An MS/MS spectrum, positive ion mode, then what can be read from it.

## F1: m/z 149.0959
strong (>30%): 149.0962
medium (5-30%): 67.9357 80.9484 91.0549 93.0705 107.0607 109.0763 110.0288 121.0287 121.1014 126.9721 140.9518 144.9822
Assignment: Composition C10H13O+; not identified further. This scan alone may not settle the call. It comes off at 438 s.

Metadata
Organism: Rattus norvegicus
Acquired on: Q Exactive
Treatment: control diet
Strain: Sprague Dawley
Time: time point 4
Extract: methanol-water methanol-water (1:1)
Material: feces
Sleep: ad libitum
Latitude and longitude as deposited: 42.06 N, 87.67 W
Method: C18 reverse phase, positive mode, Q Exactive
Title: ONR Primary - Stool and Plasma
Repository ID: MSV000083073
